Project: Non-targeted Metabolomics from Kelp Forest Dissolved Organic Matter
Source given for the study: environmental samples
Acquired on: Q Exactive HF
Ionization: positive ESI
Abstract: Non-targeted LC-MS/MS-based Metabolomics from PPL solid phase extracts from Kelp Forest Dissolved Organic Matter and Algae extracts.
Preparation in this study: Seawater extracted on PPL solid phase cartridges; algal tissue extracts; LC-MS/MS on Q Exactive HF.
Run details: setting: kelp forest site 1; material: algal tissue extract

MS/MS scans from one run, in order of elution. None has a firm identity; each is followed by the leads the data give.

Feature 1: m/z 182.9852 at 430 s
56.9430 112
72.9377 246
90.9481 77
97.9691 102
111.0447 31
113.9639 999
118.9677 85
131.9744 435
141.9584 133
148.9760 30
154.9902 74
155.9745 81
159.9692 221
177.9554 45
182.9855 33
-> Likely inorganic or metal-containing ion. Estimated probability 0.80.

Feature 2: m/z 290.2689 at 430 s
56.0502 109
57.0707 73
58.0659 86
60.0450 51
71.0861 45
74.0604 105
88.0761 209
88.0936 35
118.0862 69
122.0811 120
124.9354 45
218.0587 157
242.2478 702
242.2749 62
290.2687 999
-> Ion C16H36NO3+, likely [M+H]+ of C16H35NO3; structure open. Estimated probability 0.88.
Structure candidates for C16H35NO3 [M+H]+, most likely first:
  N,N-bis(2-hydroxyethyl)dodecan-1-amine oxide, CCCCCCCCCCCC[N+]([O-])(CCO)CCO (49%)
  not listed (51%)
Fragment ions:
  m/z 56.0502 C3H6N+
  m/z 57.0707 C4H9+
  m/z 58.0659 C3H8N+
  m/z 60.0450 C2H6NO+
  m/z 71.0861 C5H11+
  m/z 74.0604 C3H8NO+
  m/z 88.0761 C4H10NO+
  m/z 118.0862 C5H12NO2+
  m/z 122.0811 C4H12NO3+
  m/z 242.2478 C15H32NO+
  m/z 290.2687 precursor

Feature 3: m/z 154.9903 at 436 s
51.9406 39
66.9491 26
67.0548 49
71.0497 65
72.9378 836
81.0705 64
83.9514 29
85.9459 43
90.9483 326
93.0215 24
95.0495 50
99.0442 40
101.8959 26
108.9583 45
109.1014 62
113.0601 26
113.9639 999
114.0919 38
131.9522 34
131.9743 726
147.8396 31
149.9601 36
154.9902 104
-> Likely inorganic or metal-containing ion. Estimated probability 0.80.

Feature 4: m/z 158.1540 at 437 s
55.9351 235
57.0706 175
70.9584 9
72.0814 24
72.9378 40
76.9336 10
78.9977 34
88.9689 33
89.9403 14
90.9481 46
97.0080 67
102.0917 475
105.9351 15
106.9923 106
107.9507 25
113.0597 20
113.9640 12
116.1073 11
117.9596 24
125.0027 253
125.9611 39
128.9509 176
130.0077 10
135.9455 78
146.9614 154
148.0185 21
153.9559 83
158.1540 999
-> Ion C9H20NO+, likely [M+H]+ of C9H19NO; structure open.

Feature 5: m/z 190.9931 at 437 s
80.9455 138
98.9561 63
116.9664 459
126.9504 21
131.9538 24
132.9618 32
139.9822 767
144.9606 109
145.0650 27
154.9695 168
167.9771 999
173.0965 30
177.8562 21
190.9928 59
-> Likely inorganic or metal-containing ion. Estimated probability 0.80.

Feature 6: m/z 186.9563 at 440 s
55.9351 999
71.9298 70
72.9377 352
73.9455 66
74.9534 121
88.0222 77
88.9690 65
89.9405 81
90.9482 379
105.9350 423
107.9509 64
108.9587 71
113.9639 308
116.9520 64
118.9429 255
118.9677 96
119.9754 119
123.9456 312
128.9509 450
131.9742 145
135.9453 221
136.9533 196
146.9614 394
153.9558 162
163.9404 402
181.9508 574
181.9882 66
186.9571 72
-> Likely inorganic or metal-containing ion. Estimated probability 0.80.

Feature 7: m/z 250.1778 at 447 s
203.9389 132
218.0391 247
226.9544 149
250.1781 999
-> Ion formula C13H25NNaO2+; adduct and structure open. Another ion of the same compound would help confirm this.

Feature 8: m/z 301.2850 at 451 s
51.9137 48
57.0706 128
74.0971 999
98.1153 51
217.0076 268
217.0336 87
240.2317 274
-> Best ion formula, uncertain: C17H37N2O2+. Estimated probability 0.66.
Fragment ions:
  m/z 57.0706 C4H9+
  m/z 74.0971 C4H12N+

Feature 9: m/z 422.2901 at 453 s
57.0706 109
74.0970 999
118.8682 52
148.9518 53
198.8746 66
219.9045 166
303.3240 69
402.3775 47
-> Best ion formula, uncertain: C24H40NO5+. A better scan would help confirm this. Estimated probability 0.86.
Fragment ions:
  m/z 57.0706 C4H9+
  m/z 74.0970 C4H12N+

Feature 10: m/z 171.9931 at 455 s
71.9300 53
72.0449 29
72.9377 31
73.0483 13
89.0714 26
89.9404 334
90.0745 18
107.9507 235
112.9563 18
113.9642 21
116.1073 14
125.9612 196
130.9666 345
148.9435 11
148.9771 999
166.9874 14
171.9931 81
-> Likely inorganic or metal-containing ion. Estimated probability 0.80.

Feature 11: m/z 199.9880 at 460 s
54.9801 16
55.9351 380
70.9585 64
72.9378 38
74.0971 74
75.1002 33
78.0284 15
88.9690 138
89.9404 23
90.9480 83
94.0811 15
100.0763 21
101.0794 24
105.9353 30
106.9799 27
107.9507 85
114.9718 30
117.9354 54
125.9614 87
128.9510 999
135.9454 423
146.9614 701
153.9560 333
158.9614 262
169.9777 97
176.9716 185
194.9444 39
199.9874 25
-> Likely inorganic or metal-containing ion. Estimated probability 0.80.

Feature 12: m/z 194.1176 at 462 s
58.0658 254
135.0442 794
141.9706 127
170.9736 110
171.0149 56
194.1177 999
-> [M]+ of C11H16NO2; best candidate, uncertain: (4-carboxyphenyl)methyl-trimethylazanium, C[N+](C)(C)Cc1ccc(C(=O)O)cc1. Estimated probability 0.56.
Structure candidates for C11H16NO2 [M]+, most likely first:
  (4-carboxyphenyl)methyl-trimethylazanium, C[N+](C)(C)Cc1ccc(C(=O)O)cc1 (56%)
  (3-carboxyphenyl)methyl-trimethylazanium, C[N+](C)(C)Cc1cccc(C(=O)O)c1 (6%)
  not listed (38%)
Fragment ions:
  m/z 58.0658 C3H8N+
  m/z 135.0442 C8H7O2+
  m/z 194.1177 precursor

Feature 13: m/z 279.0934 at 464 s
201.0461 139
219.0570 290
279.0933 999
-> Ion formula C18H16OP+; adduct and structure open.

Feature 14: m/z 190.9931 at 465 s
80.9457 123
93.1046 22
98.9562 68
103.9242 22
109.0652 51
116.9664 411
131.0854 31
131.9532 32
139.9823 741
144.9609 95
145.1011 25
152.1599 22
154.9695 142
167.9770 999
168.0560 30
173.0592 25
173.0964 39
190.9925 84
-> Likely inorganic or metal-containing ion. Estimated probability 0.80.

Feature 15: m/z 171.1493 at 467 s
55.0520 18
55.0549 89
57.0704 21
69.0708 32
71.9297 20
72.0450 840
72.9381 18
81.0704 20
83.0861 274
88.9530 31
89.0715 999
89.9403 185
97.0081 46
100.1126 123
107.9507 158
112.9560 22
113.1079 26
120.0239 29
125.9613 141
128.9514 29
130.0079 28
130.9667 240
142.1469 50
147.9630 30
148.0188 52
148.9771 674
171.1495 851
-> [M+H]+ of C9H18N2O; a weak lead is 3-Cyclohexyl-1,1-dimethylurea, CN(C)C(=O)NC1CCCCC1 or something close to it. Estimated probability 0.57.
Structure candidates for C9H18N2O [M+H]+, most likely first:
  3-Cyclohexyl-1,1-dimethylurea, CN(C)C(=O)NC1CCCCC1 (48%)
  not listed (52%)
Fragment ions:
  m/z 55.0549 C4H7+
  m/z 72.0450 C3H6NO+
  m/z 83.0861 C6H11+
  m/z 89.0715 C3H9N2O+
  m/z 100.1126 C6H14N+
  m/z 171.1495 precursor

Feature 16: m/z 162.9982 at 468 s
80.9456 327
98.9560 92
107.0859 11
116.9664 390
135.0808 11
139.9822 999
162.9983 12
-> Likely inorganic or metal-containing ion. Estimated probability 0.80.

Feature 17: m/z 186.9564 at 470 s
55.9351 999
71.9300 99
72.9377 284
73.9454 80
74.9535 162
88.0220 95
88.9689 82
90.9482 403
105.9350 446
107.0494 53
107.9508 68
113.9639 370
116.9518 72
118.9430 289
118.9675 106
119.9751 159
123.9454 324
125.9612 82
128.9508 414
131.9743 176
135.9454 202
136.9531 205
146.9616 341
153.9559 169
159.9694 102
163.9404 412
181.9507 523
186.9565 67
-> Likely inorganic or metal-containing ion. Estimated probability 0.80.

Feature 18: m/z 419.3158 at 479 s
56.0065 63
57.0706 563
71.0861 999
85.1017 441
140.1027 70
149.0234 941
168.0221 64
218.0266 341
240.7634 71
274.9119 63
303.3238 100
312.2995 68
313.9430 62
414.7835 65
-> Ion C26H43O4+, likely [M+H]+ of C26H42O4; structure open. Estimated probability 0.95.
Structure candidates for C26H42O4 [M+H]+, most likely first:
  Diisononyl phthalate, CC(C)CCCCCCOC(=O)c1ccccc1C(=O)OCCCCCCC(C)C (30%)
  Bis(3,5,5-trimethylhexyl) phthalate, CC(CCOC(=O)c1ccccc1C(=O)OCCC(C)CC(C)(C)C)CC(C)(C)C (5%)
  bis(2,4-dimethylheptyl) benzene-1,2-dicarboxylate, CCCC(C)CC(C)COC(=O)c1ccccc1C(=O)OCC(C)CC(C)CCC (3%)
  not listed (62%)
Fragment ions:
  m/z 57.0706 C4H9+
  m/z 71.0861 C5H11+
  m/z 85.1017 C6H13+
  m/z 149.0234 C8H5O3+

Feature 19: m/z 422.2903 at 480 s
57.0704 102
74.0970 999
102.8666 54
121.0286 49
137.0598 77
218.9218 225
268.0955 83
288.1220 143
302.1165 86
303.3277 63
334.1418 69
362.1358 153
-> Best ion formula, uncertain: C24H40NO5+. A better scan would help confirm this. Estimated probability 0.87.
Fragment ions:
  m/z 57.0704 C4H9+
  m/z 74.0970 C4H12N+
  m/z 121.0286 C7H5O2+
  m/z 137.0598 C8H9O2+
